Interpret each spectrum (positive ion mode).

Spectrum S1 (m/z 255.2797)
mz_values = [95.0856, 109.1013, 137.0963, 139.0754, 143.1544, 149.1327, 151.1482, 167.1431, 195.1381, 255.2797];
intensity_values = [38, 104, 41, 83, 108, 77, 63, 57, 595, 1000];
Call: By mass alone: 143.1544 C8H19N2+. Formula: undetermined. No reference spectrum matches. Elutes at 501 s.

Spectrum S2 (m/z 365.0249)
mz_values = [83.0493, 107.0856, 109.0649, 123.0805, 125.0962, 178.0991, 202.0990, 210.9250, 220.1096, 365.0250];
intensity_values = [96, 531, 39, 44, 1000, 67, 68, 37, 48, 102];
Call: By mass alone: 125.0962 C8H13O+, 107.0856 C8H11+, 83.0493 C5H7O+. Candidate ion formulas, none certain: C14H14BrN4O3+ 0.15; C17H14ClO5S+ 0.12. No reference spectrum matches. Elutes at 512 s.

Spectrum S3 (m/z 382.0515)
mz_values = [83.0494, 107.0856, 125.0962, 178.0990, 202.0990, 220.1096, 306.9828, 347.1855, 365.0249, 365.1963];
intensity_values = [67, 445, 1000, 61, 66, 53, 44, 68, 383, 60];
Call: Losses from the precursor: NH3 to 365.0249. By mass alone: 125.0962 C8H13O+, 107.0856 C8H11+, 83.0494 C5H7O+. Candidate ion formulas, none certain: C17H17ClNO5S+ 0.27. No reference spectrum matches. Elutes at 499 s.

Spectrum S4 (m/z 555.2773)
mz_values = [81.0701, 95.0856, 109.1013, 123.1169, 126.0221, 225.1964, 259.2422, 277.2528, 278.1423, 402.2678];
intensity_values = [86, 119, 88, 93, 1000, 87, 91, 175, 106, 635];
ion = ["C6H9+", "C7H11+", "C8H13+", "C9H15+", "C2H8NO3S+", "C13H25N2O+", "C19H31+", "C19H33O+", "C12H24NO4S+", "C21H40NO4S+ (loss of C3H7NO4S)"]
Call: Ion C24H47N2O8S2+, likely [M+H]+ of C24H46N2O8S2; structure open. (p = 0.76). Elutes at 503 s.

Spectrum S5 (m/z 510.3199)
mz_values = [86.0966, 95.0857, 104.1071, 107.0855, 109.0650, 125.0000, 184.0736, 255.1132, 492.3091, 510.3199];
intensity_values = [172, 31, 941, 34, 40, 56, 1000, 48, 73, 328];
ion = ["C5H12N+", "", "C5H14NO+", "", "C7H9O+", "C2H6O4P+", "C5H15NO4P+", "", "C24H47NO7P+ (loss of H2O)", "C24H49NO8P+ precursor"]
Call: A weak lead: LPC 16:1;O, C24H48NO8P, [M+H]+. (p = 0.92). Elutes at 509 s.

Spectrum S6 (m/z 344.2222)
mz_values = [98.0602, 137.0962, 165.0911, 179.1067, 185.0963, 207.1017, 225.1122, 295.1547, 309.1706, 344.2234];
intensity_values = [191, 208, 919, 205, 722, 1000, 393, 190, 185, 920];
ion = ["C5H8NO+", "C9H13O+", "C10H13O2+ (loss of C11H17NO)", "C11H15O2+ (loss of C10H15NO)", "C13H13O+ (loss of C8H17NO2)", "C12H15O3+ (loss of C9H15N)", "", "", "", "C21H30NO3+ precursor"]
Call: Ion C21H30NO3+, likely [M+H]+ of C21H29NO3; structure open. (p = 0.71). Elutes at 484 s.

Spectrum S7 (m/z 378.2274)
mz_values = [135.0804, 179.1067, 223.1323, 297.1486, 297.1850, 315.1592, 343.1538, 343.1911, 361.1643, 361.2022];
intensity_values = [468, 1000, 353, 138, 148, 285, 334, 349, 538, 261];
ion = ["C9H11O+", "C11H15O2+ (loss of C10H17NO3)", "C13H19O3+ (loss of C8H13NO2)", "C19H21O3+ (loss of C2H11NO2)", "C20H25O2+ (loss of CH7NO3)", "C19H23O4+ (loss of C2H9NO)", "", "C21H27O4+ (loss of H2O + NH3)", "", "C21H29O5+ (loss of NH3)"]
Call: Tentatively CC(C)(c1ccc(OCCO)cc1)c1ccc(OCCOCCO)cc1 or a related isomer (C21H28O5, [M+NH4]+). Class: Benzene and substituted derivatives. (p = 0.50). Elutes at 484 s.
Structure candidates for C21H28O5 [M+NH4]+, most likely first: CC(C)(c1ccc(OCCO)cc1)c1ccc(OCCOCCO)cc1 0.24; not listed 0.76

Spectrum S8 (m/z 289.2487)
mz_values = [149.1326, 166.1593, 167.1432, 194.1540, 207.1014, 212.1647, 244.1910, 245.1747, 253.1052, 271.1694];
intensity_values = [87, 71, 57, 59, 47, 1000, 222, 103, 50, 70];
ion = ["C11H17+ (loss of C4H16N2O3)", "", "", "C12H20NO+ (loss of C3H13NO2)", "", "C12H22NO2+ (loss of C3H11NO)", "C13H26NO3+ (loss of C2H7N)", "", "", ""]
Call: Tentative composition C15H33N2O3+. This scan alone may not settle the call. (p = 0.75). Elutes at 489 s.

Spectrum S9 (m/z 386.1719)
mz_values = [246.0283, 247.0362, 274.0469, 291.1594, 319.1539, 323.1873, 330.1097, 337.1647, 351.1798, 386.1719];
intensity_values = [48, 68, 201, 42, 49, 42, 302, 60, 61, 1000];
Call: Losses from the precursor: C4H8 to 330.1097. Formula: undetermined. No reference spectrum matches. Elutes at 493 s.

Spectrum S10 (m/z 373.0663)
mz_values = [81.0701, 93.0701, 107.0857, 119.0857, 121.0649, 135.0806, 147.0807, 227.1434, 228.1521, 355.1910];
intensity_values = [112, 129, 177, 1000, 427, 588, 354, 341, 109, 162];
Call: By mass alone: 135.0806 C9H11O+, 121.0649 C8H9O+, 119.0857 C9H11+, 107.0857 C8H11+, 93.0701 C7H9+, 81.0701 C6H9+. Candidate ion formulas, none certain: C17H13N2O8+ 0.15; C17H18BrN4O+ 0.12; C14H19ClNaO8+ 0.11. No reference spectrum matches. Elutes at 493 s.

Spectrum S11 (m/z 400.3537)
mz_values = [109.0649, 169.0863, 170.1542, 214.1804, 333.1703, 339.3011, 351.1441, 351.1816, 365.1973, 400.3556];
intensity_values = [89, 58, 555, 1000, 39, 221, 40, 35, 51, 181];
ion = ["C7H9O+", "C9H13O3+", "C10H20NO+", "C12H24NO2+ (loss of C10H22N2O)", "", "C20H39N2O2+ (loss of C2H7NO)", "", "", "", "C22H46N3O3+ precursor"]
Call: Ion C22H46N3O3+, likely [M+H]+ of C22H45N3O3; structure open. (p = 0.80). Elutes at 487 s.
Structure candidates for C22H45N3O3 [M+H]+, most likely first: CCCCCCCC(=O)NCCN(CCO)CCNC(=O)CCCCCCC 0.25; not listed 0.75

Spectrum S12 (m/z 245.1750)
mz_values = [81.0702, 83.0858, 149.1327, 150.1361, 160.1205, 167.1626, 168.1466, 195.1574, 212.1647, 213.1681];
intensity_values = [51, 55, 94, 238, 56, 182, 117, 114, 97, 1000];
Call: Tentative composition C13H25O4+. Much of the strong signal is not assigned to this ion. Elutes at 490 s.

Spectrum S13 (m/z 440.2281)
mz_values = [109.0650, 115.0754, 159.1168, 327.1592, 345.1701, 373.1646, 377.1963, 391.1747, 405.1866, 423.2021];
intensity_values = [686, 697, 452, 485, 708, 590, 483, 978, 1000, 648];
ion = ["C7H9O+", "C6H11O2+", "C12H15+", "C20H23O4+ (loss of C2H11NO4)", "C20H25O5+ (loss of C2H9NO3)", "C21H25O6+ (loss of CH9NO2)", "C21H29O6+ (loss of CH5NO2)", "C21H27O7+ (loss of CH7NO)", "", "C22H31O8+ (loss of NH3)"]
Call: Ion formula C22H34NO8+; adduct and structure open. (p = 1.00). Elutes at 496 s.

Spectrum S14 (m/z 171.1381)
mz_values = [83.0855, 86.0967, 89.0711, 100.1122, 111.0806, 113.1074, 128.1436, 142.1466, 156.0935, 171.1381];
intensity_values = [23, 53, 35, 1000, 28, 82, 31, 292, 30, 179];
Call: Ion C10H19O2+, likely [M+H]+ of C10H18O2; structure open. Much of the strong signal is not assigned to this ion. Elutes at 513 s.

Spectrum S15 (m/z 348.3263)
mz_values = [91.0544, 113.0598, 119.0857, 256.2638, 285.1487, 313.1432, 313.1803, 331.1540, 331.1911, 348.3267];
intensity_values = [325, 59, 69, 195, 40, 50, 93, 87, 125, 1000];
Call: By mass alone: 119.0857 C9H11+, 113.0598 C6H9O2+, 91.0544 C7H7+. Commonly read as 91.0544 (benzyl or tropylium), though other structures fit. Formula: undetermined. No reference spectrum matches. Elutes at 515 s.

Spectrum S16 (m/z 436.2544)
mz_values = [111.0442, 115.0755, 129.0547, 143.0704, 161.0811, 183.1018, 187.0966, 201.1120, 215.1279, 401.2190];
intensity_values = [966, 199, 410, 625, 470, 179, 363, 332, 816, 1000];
ion = ["C6H7O2+", "C6H11O2+", "C6H9O3+", "C7H11O3+", "C7H13O4+", "C10H15O3+", "C9H15O4+", "C10H17O4+", "C11H19O4+", ""]
Call: Ion C20H38NO9+, likely [M+NH4]+ of C20H34O9; structure open. (p = 1.00). Elutes at 503 s.

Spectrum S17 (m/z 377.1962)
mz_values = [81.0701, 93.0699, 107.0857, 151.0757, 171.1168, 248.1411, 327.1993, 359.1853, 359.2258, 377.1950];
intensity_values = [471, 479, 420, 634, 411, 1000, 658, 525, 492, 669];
ion = ["C6H9+", "C7H9+", "C8H11+", "C9H11O2+", "C13H15+", "C15H20O3+•", "", "C21H27O5+ (loss of H2O)", "", "C21H29O6+ precursor"]
Call: Ion C21H29O6+, likely [M+H]+ of C21H28O6; structure open. (p = 0.83). Elutes at 498 s.

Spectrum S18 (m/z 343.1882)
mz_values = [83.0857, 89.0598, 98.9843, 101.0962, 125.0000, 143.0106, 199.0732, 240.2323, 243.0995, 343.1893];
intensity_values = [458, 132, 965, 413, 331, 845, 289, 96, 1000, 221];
ion = ["C6H11+", "C4H9O2+", "H4O4P+", "C6H13O+", "C2H6O4P+", "C2H8O5P+", "C6H16O5P+ (loss of C8H16O2)", "", "C8H20O6P+ (loss of C6H12O)", "C14H32O7P+ precursor"]
Call: Tentatively bis(2-butoxyethyl) 2-hydroxyethyl phosphate, CCCCOCCOP(=O)(OCCO)OCCOCCCC (C14H31O7P, [M+H]+). Class: Organic phosphoric acids and derivatives. (p = 0.63). Elutes at 483 s.
Structure candidates for C14H31O7P [M+H]+, most likely first: bis(2-butoxyethyl) 2-hydroxyethyl phosphate, CCCCOCCOP(=O)(OCCO)OCCOCCCC 0.63; CCCCOCCOCCOP(=O)(O)OCCOCCCC (in silico) 0.05; not listed 0.32

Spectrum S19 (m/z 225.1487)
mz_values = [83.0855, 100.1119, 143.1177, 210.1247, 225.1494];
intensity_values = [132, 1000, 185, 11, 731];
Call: Ion formula C13H21O3+; adduct and structure open. This scan alone may not settle the call. Elutes at 502 s.

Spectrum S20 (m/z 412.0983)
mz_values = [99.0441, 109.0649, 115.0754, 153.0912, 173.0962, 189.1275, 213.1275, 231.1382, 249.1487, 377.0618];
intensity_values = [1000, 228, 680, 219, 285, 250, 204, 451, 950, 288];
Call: Losses from the precursor: H2O + NH3 to 377.0618. By mass alone: 153.0912 C9H13O2+, 115.0754 C6H11O2+, 109.0649 C7H9O+, 99.0441 C5H7O2+. Candidate ion formulas, none certain: C19H23ClNO5S+ 0.15. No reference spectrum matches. Elutes at 495 s.

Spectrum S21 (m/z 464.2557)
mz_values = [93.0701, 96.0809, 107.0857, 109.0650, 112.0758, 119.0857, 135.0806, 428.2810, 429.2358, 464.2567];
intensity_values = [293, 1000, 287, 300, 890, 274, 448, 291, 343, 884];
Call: By mass alone: 135.0806 C9H11O+, 119.0857 C9H11+, 112.0758 C6H10NO+, 109.0650 C7H9O+, 107.0857 C8H11+, 96.0809 C6H10N+, 93.0701 C7H9+. Candidate ion formulas, none certain: C25H39NO5P+ 0.10. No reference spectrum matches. Elutes at 505 s.

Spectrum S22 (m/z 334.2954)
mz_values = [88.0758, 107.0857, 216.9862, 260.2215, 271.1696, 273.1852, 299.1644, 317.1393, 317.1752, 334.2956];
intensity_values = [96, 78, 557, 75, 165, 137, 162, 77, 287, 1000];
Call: Tentative composition C18H40NO4+. The call may need more than this one scan. Much of the strong signal is not assigned to this ion. Elutes at 489 s.

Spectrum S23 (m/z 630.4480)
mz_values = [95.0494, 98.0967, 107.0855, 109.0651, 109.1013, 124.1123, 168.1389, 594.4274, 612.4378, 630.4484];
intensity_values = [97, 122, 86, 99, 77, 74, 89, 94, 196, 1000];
ion = ["C6H7O+", "C6H12N+", "C8H11+", "C7H9O+", "C8H13+", "C8H14N+", "C10H18NO+", "C36H56N3O4+ (loss of 2 H2O)", "C36H58N3O5+ (loss of H2O)", "C36H60N3O6+ precursor"]
Call: Tentative composition C36H60N3O6+. (p = 0.80). Elutes at 498 s.
Structure candidates for C36H59N3O6 [M+H]+, most likely first: CCCCCCCC(=O)CCCCCCC=CC(C(=NC(Cc1ccc(OCCCC)cc1)C(N)=O)NO)C(CCC)C(=O)O 0.10; CCC1C=CCCC2(CC3CCC4C(C(=O)OCCCCCCCCCCCCCC(=O)[O-])C5(CCCC(C)O5)NC(=[N+]34)N2)O1 0.06; not listed 0.84

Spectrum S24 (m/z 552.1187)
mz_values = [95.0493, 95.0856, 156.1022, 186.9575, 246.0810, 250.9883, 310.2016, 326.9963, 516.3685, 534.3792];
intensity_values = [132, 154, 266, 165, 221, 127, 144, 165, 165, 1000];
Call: By mass alone: 156.1022 C8H14NO2+, 95.0856 C7H11+, 95.0493 C6H7O+. Formula: undetermined. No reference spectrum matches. Elutes at 517 s.

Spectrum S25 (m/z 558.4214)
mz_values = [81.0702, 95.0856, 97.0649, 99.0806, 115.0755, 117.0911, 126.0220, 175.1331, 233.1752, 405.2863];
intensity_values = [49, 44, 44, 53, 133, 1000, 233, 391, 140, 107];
ion = ["C6H9+", "C7H11+", "C6H9O+", "C6H11O+", "C6H11O2+", "C6H13O2+", "", "C9H19O3+", "C12H25O4+", ""]
Call: Tentatively PPG (9), CC(O)COC(C)COC(C)COC(C)COC(C)COC(C)COC(C)COC(C)COC(C)CO (C27H56O10, [M+NH4]+). Class: Organooxygen compounds. (p = 0.63). Elutes at 496 s.
Structure candidates for C27H56O10 [M+NH4]+, most likely first: PPG (9), CC(O)COC(C)COC(C)COC(C)COC(C)COC(C)COC(C)COC(C)COC(C)CO 0.63; not listed 0.37

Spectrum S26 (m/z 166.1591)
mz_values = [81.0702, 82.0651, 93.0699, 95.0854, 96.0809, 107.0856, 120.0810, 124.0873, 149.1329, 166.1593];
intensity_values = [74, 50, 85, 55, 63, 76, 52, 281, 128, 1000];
ion = ["C6H9+ (loss of C5H11N)", "C5H8N+ (loss of C6H12)", "C7H9+ (loss of C4H11N)", "C7H11+ (loss of C4H9N)", "C6H10N+ (loss of C5H10)", "C8H11+ (loss of C3H9N)", "", "", "C11H17+ (loss of NH3)", "C11H20N+ precursor"]
Call: Ion formula C11H20N+; adduct and structure open. (p = 0.99). Elutes at 490 s.

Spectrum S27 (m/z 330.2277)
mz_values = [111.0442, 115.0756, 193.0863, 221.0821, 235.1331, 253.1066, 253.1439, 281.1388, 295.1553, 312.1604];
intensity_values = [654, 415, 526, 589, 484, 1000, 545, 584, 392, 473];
ion = ["C6H7O2+", "C6H11O2+", "", "", "C14H19O3+ (loss of C3H13NO2)", "", "C14H21O4+ (loss of C3H11NO)", "", "", ""]
Call: Tentative composition C17H32NO5+. (p = 0.57). Elutes at 514 s.

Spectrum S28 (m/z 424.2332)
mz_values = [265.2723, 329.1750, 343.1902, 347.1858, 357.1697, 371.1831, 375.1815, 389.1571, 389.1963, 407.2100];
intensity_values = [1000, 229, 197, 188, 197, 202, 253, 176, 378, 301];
ion = ["", "C20H25O4+ (loss of C2H9NO3)", "C21H27O4+ (loss of CH7NO3)", "C20H27O5+ (loss of C2H7NO2)", "C21H25O5+ (loss of CH9NO2)", "", "C21H27O6+ (loss of CH7NO)", "", "C22H29O6+ (loss of H2O + NH3)", ""]
Call: Ion C22H34NO7+, likely [M+NH4]+ of C22H30O7; structure open. Class: Prenol lipids. (p = 0.96). Elutes at 507 s.

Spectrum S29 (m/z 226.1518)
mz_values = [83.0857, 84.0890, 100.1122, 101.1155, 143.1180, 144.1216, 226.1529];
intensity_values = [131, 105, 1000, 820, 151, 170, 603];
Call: Ion formula C13H21O3+; adduct and structure open. What was isolated is the M+1 isotope of that ion. Elutes at 505 s.

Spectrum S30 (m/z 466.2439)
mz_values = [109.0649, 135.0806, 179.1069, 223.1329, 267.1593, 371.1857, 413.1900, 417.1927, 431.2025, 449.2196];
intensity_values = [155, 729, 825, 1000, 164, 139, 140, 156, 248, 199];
ion = ["C7H9O+", "C9H11O+", "C11H15O2+", "C13H19O3+", "C15H23O4+ (loss of C9H13NO4)", "C22H27O5+ (loss of C2H9NO3)", "", "", "", ""]
Call: Ion C24H36NO8+, likely [M+NH4]+ of C24H32O8; structure open. (p = 0.89). Elutes at 492 s.

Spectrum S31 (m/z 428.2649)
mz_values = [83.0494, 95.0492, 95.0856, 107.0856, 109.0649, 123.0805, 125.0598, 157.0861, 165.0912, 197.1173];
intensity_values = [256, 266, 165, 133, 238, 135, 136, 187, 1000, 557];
ion = ["C5H7O+", "C6H7O+", "C7H11+", "C8H11+", "C7H9O+", "C8H11O+", "C7H9O2+", "C8H13O3+", "C10H13O2+", "C11H17O3+"]
Call: Ion C22H38NO7+, likely [M+H]+ of C22H37NO7; structure open. (p = 0.89). Elutes at 499 s.

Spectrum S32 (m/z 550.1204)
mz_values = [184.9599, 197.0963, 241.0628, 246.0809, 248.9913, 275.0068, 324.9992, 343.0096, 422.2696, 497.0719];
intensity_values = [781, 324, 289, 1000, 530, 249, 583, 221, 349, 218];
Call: Candidate ion formulas, none certain: C16H30N3O14P2+ 0.36. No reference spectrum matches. Elutes at 516 s.

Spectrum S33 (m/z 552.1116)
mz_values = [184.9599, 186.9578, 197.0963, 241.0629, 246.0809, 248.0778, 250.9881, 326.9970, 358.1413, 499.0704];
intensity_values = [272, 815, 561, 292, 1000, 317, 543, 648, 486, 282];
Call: Formula: undetermined. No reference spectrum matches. Elutes at 514 s.

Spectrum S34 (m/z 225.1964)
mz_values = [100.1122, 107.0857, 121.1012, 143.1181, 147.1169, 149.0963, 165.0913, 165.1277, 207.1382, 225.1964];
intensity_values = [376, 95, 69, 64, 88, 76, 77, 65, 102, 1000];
ion = ["C6H14N+ (loss of C7H11NO)", "C8H11+ (loss of C5H14N2O)", "C9H13+ (loss of C4H12N2O)", "C7H15N2O+ (loss of C6H10)", "C11H15+ (loss of C2H10N2O)", "", "", "C11H17O+ (loss of C2H8N2)", "", "C13H25N2O+ precursor"]
Call: Tentatively Dicyclohexylurea, O=C(NC1CCCCC1)NC1CCCCC1 (C13H24N2O, [M+H]+). (p = 0.70). Elutes at 510 s.
Structure candidates for C13H24N2O [M+H]+, most likely first: Dicyclohexylurea, O=C(NC1CCCCC1)NC1CCCCC1 0.70; not listed 0.30

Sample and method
Source given for the study: Ocean Environmental Samples
Mass spectrometer: Q Exactive
Run details: method: Q Exactive LC-MS
Study: 220420 PlumesBlooms EnvMetabOrbi
